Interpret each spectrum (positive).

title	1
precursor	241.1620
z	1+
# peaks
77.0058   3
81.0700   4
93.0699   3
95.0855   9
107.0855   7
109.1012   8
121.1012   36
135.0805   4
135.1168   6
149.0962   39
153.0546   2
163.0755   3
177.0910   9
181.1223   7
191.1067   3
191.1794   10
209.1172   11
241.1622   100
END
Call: Likely formula C14H24OS ([M+H]+, ion C14H25OS+). A better scan would help confirm this. (p = 0.82). RT = 571 s.
Peak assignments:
- 241.1622 C14H25OS+ precursor
- 191.1794 C14H23+ loss of H2OS
- 149.0962 C10H13O+ loss of C4H12S
- 135.1168 C10H15+
- 135.0805 C9H11O+
- 121.1012 C9H13+
- 109.1012 C8H13+
- 107.0855 C8H11+
- 95.0855 C7H11+
- 93.0699 C7H9+
- 81.0700 C6H9+
- 77.0058 C2H5OS+

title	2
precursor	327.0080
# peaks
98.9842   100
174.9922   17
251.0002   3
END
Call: Ion formula probably C9H19Cl3O4P+. (p = 0.80). RT = 566 s.
Possible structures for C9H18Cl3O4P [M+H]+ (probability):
- 0.39 Tris(2-chloropropyl) phosphate, CC(Cl)COP(=O)(OCC(C)Cl)OCC(C)Cl
- 0.17 Tris(1-chloro-2-propyl)phosphate, CC(CCl)OP(=O)(OC(C)CCl)OC(C)CCl
- 0.06 bis(1-chloropropan-2-yl) 2-chloropropyl phosphate, CC(Cl)COP(=O)(OC(C)CCl)OC(C)CCl
- 0.04 1-chloropropan-2-yl bis(2-chloropropyl) phosphate, CC(Cl)COP(=O)(OCC(C)Cl)OC(C)CCl
- 0.04 Tris(3-chloropropyl) phosphate, O=P(OCCCCl)(OCCCCl)OCCCCl
- 0.30 not listed

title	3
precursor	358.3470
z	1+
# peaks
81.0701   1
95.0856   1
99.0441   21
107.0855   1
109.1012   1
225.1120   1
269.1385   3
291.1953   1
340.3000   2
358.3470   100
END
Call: The ion is C25H44N+. This ion alone may not settle the call. RT = 591 s

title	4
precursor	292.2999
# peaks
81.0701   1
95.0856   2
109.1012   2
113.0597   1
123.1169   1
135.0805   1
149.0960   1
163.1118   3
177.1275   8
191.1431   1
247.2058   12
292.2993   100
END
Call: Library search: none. No formula scored well. Low-mass fragments fit 123.1169 C9H15+, 109.1012 C8H13+, 95.0856 C7H11+, 81.0701 C6H9+. RT = 534 s

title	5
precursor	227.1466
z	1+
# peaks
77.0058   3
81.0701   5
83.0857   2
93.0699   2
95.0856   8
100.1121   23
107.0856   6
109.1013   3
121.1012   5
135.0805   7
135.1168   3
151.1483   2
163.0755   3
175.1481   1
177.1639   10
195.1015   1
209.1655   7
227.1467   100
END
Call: Likely formula C13H22OS ([M+H]+, ion C13H23OS+). A better scan would help confirm this. (p = 0.82). RT = 520 s.
Peak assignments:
- 227.1467 C13H23OS+ precursor
- 177.1639 C13H21+ loss of H2OS
- 175.1481 C13H19+ loss of H4OS
- 151.1483 C11H19+ loss of C2H4OS
- 135.1168 C10H15+ loss of C3H8OS
- 135.0805 C9H11O+ loss of C4H12S
- 121.1012 C9H13+
- 109.1013 C8H13+
- 107.0856 C8H11+
- 95.0856 C7H11+
- 93.0699 C7H9+
- 83.0857 C6H11+
- 81.0701 C6H9+
- 77.0058 C2H5OS+

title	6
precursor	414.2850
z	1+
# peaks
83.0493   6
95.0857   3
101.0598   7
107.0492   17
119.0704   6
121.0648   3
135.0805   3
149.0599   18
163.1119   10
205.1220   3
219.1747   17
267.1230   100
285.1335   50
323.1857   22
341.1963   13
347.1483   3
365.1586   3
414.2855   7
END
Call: The ion is C22H40NO6+. (p = 0.99). RT = 567 s.
Peak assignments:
- 414.2855 C22H40NO6+ precursor
- 341.1963 C18H29O6+ loss of C4H11N
- 285.1335 C14H21O6+
- 219.1747 C15H23O+
- 163.1119 C11H15O+
- 149.0599 C9H9O2+
- 119.0704 C5H11O3+
- 107.0492 C7H7O+
- 101.0598 C5H9O2+
- 83.0493 C5H7O+

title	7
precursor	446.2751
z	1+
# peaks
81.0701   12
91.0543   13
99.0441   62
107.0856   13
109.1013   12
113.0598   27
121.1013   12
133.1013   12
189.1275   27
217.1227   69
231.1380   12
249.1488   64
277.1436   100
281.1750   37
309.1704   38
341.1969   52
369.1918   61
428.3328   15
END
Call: Likely formula C22H36O8 ([M+NH4]+, ion C22H40NO8+). A better scan would help confirm this. (p = 0.88). RT = 600 s.
Peak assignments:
- 369.1918 C19H29O7+ loss of C3H11NO
- 341.1969 C18H29O6+
- 281.1750 C16H25O4+
- 231.1380 C15H19O2+
- 217.1227 C14H17O2+
- 189.1275 C13H17O+
- 133.1013 C10H13+
- 121.1013 C9H13+
- 113.0598 C6H9O2+
- 109.1013 C8H13+
- 107.0856 C8H11+
- 99.0441 C5H7O2+
- 91.0543 C7H7+
- 81.0701 C6H9+

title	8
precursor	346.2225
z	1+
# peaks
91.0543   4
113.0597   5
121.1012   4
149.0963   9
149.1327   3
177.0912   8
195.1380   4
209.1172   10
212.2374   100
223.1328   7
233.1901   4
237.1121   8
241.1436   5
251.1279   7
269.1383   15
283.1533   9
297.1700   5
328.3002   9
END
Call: Ion formula probably C17H32NO6+. (p = 0.59). RT = 563 s.
Peak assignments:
- 297.1700 C16H25O5+ loss of CH7NO
- 283.1533 C15H23O5+ loss of C2H9NO
- 269.1383 C14H21O5+ loss of C3H11NO
- 251.1279 C14H19O4+ loss of C3H13NO2
- 241.1436 C13H21O4+
- 233.1901 C16H25O+
- 212.2374 C14H30N+
- 177.0912 C11H13O2+
- 149.0963 C10H13O+
- 121.1012 C9H13+
- 113.0597 C6H9O2+
Possible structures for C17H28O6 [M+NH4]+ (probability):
- 0.10 CCOC1OC2OC3(C)CCC4C(C)CCC(C1(C)O)C24OO3
- 0.90 not listed

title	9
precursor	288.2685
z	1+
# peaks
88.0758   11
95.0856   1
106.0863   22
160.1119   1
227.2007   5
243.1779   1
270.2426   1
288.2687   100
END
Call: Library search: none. No formula scored well. Low-mass fragments fit 88.0758 C4H10NO+. RT = 586 s

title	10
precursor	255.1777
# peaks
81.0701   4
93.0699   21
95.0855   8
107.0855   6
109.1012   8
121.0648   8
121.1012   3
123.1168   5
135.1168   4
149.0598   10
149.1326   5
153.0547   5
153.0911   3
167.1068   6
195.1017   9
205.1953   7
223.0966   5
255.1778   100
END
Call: Ion formula probably C15H27OS+. A better scan would help confirm this. (p = 0.75). RT = 585 s.
Peak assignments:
- 255.1778 C15H27OS+ precursor
- 205.1953 C15H25+ loss of H2OS
- 149.1326 C11H17+
- 135.1168 C10H15+
- 123.1168 C9H15+
- 121.1012 C9H13+
- 121.0648 C8H9O+
- 109.1012 C8H13+
- 107.0855 C8H11+
- 95.0855 C7H11+
- 93.0699 C7H9+
- 81.0701 C6H9+

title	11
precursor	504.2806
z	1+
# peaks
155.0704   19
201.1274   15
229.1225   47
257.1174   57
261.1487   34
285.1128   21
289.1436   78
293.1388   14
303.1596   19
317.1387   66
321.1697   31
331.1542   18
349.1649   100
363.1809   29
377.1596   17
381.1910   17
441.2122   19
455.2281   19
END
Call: The ion is C24H42NO10+. A better scan would help confirm this. Much of the strong signal is not assigned to this ion. RT = 610 s

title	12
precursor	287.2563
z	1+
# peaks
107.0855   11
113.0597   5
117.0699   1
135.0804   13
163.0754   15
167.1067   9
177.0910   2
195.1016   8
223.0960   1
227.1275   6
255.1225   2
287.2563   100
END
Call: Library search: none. No formula scored well. RT = 527 s

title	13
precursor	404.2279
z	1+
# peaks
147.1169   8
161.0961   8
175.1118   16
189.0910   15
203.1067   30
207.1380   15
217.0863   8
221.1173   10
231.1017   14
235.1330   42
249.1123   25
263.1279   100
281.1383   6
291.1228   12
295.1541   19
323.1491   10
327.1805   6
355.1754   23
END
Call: Likely formula C19H30O8 ([M+NH4]+, ion C19H34NO8+). Much of the strong signal is not assigned to this ion. RT = 586 s

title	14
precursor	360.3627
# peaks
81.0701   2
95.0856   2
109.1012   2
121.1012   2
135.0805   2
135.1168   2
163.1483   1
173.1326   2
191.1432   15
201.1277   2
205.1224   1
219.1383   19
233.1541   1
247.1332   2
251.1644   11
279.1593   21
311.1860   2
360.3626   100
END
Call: The ion is C25H46N+. A better scan would help confirm this. RT = 609 s

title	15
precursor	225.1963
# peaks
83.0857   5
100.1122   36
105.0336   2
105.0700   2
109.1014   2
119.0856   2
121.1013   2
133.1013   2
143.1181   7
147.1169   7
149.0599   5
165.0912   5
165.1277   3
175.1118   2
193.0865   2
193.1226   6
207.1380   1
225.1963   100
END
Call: Likely Dicyclohexylurea, O=C(NC1CCCCC1)NC1CCCCC1 (C13H24N2O, [M+H]+). (p = 0.70). RT = 517 s.
Peak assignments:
- 225.1963 C13H25N2O+ precursor
- 165.1277 C11H17O+ loss of C2H8N2
- 147.1169 C11H15+ loss of C2H10N2O
- 143.1181 C7H15N2O+ (piece *NC(=O)NC1CCCCC1)
- 133.1013 C10H13+ loss of C3H12N2O
- 121.1013 C9H13+
- 119.0856 C9H11+
- 109.1014 C8H13+
- 105.0700 C8H9+
- 105.0336 C7H5O+
- 100.1122 C6H14N+ (piece *NC1CCCCC1)
- 83.0857 C6H11+ (piece *C1CCCCC1)
Possible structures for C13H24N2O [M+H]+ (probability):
- 0.70 Dicyclohexylurea, O=C(NC1CCCCC1)NC1CCCCC1
- 0.30 not listed

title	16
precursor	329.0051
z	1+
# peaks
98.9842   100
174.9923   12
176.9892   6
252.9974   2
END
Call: Ion formula probably C9H19Cl3O4P+. What was isolated is the M+2 isotope of that ion. (p = 0.78). RT = 566 s

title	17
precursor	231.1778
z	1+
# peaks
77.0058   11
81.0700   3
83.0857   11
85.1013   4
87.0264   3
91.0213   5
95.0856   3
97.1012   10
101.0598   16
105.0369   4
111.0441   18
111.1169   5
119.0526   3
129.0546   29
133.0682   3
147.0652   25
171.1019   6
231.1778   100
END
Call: The ion is C13H27OS+. A better scan would help confirm this. RT = 592 s

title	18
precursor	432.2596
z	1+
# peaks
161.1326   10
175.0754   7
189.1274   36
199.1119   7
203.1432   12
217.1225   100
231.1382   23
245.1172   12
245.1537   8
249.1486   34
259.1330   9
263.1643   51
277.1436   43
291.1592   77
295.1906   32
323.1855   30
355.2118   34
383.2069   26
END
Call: Ion formula probably C21H38NO8+. (p = 0.56). RT = 616 s.
Peak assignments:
- 383.2069 C20H31O7+ loss of CH7NO
- 355.2118 C19H31O6+ loss of C2H7NO2
- 323.1855 C18H27O5+
- 295.1906 C17H27O4+
- 231.1382 C15H19O2+
- 217.1225 C14H17O2+
- 203.1432 C14H19O+
- 199.1119 C14H15O+
- 189.1274 C13H17O+
- 175.0754 C11H11O2+
- 161.1326 C12H17+

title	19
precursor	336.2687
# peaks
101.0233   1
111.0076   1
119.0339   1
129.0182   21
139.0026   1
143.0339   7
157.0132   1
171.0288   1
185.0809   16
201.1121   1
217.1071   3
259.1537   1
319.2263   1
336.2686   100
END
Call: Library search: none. No formula scored well. RT = 590 s

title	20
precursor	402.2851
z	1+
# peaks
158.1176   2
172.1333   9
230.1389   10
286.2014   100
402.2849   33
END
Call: Ion formula probably C21H40NO6+. (p = 0.79). RT = 557 s.
Peak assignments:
- 402.2849 C21H40NO6+ precursor
- 286.2014 C15H28NO4+
- 230.1389 C11H20NO4+
- 172.1333 C9H18NO2+

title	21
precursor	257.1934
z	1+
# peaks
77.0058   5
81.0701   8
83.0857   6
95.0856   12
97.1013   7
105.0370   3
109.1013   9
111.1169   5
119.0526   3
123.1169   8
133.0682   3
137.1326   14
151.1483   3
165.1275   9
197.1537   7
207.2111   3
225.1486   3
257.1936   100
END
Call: Likely formula C15H28OS ([M+H]+, ion C15H29OS+). (p = 0.88). RT = 609 s.
Peak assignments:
- 257.1936 C15H29OS+ precursor
- 207.2111 C15H27+ loss of H2OS
- 165.1275 C11H17O+ loss of C4H12S
- 151.1483 C11H19+
- 137.1326 C10H17+
- 133.0682 C6H13OS+
- 123.1169 C9H15+
- 119.0526 C5H11OS+
- 111.1169 C8H15+
- 109.1013 C8H13+
- 105.0370 C4H9OS+
- 97.1013 C7H13+
- 95.0856 C7H11+
- 83.0857 C6H11+
- 81.0701 C6H9+
- 77.0058 C2H5OS+

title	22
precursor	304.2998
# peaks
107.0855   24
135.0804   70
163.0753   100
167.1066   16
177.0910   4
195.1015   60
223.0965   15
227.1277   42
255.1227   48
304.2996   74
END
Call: Ion formula probably C21H38N+. A better scan would help confirm this. Much of the strong signal is not assigned to this ion. RT = 535 s

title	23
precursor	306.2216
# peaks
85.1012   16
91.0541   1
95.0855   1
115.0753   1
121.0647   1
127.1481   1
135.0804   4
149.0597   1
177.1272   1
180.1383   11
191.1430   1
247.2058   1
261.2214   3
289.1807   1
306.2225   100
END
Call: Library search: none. No formula scored well. Low-mass fragments fit 127.1481 C9H19+, 85.1012 C6H13+. RT = 550 s

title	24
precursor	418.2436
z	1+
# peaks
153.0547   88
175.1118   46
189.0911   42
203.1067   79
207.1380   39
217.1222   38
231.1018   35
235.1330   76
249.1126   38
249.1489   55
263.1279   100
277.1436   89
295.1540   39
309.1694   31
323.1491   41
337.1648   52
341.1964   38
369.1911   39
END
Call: Likely formula C20H32O8 ([M+NH4]+, ion C20H36NO8+). (p = 0.97). RT = 609 s.
Peak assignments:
- 369.1911 C19H29O7+ loss of CH7NO
- 341.1964 C18H29O6+ loss of C2H7NO2
- 337.1648 C18H25O6+ loss of C2H11NO2
- 323.1491 C17H23O6+ loss of C3H13NO2
- 309.1694 C17H25O5+
- 217.1222 C14H17O2+
- 207.1380 C13H19O2+
- 203.1067 C13H15O2+
- 189.0911 C12H13O2+
- 175.1118 C12H15O+
- 153.0547 C8H9O3+

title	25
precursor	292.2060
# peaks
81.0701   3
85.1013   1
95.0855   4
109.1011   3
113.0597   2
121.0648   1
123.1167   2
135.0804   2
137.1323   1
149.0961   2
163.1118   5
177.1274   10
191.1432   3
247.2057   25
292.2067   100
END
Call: Ion formula probably C21H26N+. The call may need more than this one scan. RT = 536 s

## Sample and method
Source given for the study: environmental samples
Instrument: Q Exactive
Study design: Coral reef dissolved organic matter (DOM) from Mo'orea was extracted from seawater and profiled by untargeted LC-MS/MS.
Setting: coral reef, Mo'orea
Material: seawater DOM (PPL extract)
Method: Q Exactive LC-MS/MS, PPL extract
Title: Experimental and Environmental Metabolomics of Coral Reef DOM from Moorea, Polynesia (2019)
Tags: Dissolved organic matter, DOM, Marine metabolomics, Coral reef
